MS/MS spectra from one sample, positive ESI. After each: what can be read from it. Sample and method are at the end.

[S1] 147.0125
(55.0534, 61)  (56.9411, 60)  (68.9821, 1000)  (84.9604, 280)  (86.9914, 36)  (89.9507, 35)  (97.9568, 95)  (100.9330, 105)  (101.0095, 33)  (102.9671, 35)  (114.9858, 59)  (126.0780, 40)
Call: Likely inorganic or metal-containing ion. (p = 0.80). tR 244 s.

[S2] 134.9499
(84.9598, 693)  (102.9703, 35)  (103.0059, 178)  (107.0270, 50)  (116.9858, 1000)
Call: Likely inorganic or metal-containing ion. (p = 0.80). tR 259 s.

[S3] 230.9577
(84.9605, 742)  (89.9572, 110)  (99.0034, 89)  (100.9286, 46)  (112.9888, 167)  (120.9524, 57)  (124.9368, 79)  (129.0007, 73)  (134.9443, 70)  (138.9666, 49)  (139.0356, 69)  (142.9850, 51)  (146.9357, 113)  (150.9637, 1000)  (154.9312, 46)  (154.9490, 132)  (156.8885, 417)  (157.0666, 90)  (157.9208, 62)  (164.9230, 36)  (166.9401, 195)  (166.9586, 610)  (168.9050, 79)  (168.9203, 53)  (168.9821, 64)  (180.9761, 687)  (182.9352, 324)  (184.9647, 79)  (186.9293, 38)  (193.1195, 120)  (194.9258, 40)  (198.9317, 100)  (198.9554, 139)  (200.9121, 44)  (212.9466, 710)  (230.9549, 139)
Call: Losses from the precursor: H2O to 212.9466, CH4O to 198.9317, CH2O2 + H2O to 166.9401. tR 289 s.

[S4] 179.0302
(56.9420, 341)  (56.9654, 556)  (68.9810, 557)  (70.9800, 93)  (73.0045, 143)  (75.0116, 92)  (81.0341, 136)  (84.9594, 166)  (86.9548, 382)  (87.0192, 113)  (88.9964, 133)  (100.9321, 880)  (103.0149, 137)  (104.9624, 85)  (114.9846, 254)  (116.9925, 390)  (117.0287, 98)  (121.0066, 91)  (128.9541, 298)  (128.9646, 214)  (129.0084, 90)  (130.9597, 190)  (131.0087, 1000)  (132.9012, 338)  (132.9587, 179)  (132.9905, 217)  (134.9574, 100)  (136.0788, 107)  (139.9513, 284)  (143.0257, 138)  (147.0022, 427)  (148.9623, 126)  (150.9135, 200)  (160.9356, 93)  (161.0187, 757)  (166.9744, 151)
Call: Losses from the precursor: H2O to 161.0187, CH4O to 147.0022. tR 275 s.

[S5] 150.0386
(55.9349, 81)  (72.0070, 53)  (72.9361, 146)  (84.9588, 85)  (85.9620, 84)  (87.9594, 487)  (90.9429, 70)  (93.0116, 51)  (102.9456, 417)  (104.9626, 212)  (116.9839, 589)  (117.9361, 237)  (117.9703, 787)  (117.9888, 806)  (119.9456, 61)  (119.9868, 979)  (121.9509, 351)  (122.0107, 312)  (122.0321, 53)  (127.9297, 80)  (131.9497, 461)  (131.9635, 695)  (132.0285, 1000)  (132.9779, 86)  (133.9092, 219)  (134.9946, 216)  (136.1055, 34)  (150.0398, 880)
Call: Losses from the precursor: H2O to 132.0285. tR 240 s.

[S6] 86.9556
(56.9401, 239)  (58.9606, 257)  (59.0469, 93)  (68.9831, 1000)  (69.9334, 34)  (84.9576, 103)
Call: Likely inorganic or metal-containing ion. (p = 0.80). tR 272 s.

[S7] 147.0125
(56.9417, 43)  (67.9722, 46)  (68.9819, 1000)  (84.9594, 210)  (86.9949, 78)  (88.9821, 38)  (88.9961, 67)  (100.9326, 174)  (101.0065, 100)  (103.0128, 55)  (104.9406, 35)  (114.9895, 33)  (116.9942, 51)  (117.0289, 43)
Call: Likely inorganic or metal-containing ion. (p = 0.80). tR 275 s.

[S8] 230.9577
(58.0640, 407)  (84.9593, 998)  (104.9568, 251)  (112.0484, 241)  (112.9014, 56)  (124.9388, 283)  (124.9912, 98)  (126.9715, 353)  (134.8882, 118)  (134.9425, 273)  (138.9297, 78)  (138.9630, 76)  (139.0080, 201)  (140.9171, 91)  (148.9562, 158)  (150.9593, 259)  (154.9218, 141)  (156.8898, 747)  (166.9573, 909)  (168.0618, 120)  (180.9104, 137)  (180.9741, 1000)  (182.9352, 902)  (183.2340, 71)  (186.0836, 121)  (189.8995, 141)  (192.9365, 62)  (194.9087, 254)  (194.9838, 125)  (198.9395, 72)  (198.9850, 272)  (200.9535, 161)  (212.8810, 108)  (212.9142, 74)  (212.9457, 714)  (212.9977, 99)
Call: Losses from the precursor: H2O to 212.9457. tR 234 s.

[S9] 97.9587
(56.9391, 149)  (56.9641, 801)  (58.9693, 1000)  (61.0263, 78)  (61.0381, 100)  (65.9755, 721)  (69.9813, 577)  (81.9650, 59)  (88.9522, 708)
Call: Likely inorganic or metal-containing ion. (p = 0.80). tR 258 s.

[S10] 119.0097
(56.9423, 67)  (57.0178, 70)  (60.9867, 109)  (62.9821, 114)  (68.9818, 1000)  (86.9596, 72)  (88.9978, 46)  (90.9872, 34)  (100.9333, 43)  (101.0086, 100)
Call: Likely inorganic or metal-containing ion. (p = 0.80). tR 264 s.

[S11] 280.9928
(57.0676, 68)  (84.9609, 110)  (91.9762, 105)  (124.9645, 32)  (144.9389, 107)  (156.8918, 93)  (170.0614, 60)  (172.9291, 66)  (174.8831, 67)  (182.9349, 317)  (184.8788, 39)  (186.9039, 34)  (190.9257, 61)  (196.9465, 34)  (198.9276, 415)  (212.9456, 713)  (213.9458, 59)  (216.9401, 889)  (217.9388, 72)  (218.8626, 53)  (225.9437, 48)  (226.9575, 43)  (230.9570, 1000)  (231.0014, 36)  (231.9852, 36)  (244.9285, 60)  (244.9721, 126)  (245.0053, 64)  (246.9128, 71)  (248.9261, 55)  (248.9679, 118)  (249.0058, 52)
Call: Likely inorganic or metal-containing ion. (p = 0.80). tR 246 s.

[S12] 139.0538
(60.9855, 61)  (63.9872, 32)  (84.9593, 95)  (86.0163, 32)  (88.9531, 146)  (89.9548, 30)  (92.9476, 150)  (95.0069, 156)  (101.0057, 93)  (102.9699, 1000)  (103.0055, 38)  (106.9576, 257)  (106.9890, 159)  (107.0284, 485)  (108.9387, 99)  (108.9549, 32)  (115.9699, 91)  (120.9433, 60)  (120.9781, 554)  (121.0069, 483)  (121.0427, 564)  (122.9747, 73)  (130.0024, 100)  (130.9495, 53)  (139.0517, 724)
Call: Losses from the precursor: H2O to 121.0427, CH4O to 107.0284. tR 281 s.

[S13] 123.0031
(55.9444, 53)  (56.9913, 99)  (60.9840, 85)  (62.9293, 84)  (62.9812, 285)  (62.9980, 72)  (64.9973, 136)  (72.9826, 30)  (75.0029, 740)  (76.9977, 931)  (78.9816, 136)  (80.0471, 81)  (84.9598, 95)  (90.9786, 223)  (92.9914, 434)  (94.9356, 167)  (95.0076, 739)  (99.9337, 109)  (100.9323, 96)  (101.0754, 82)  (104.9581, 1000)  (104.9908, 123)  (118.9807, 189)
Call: Likely inorganic or metal-containing ion. This scan alone may not settle the call. (p = 0.70). tR 278 s.

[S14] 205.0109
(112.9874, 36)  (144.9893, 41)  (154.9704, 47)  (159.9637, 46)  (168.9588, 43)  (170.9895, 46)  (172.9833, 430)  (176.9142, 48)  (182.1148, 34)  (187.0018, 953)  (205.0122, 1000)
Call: Likely inorganic or metal-containing ion. This scan alone may not settle the call. (p = 0.69). tR 268 s.

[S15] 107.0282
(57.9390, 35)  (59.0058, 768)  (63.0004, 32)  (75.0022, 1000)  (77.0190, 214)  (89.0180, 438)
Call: Losses from the precursor: H2O to 89.0180, CH4O to 75.0022. tR 287 s.

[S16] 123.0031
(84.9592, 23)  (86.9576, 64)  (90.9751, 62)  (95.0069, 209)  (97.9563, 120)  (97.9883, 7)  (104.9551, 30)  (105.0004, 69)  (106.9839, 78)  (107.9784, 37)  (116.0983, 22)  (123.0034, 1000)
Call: Likely inorganic or metal-containing ion. This scan alone may not settle the call. (p = 0.64). tR 237 s.

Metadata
Acquired on: 6545 Q-TOF LC/MS
Study design: Bronchoalveolar lavage fluid from mice with or without induced acute respiratory distress syndrome (ARDS) was profiled by untargeted metabolomics. ARDS mice were treated with engineered extracellular vesicles carrying IL10 or IL4, compared with LPS-only and sham groups and healthy controls.
Run type: blank
Study: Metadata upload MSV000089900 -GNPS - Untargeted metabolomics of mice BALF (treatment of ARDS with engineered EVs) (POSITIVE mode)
Tags: BALF, Mouse, ARDS, Extracellular vesicles
Repository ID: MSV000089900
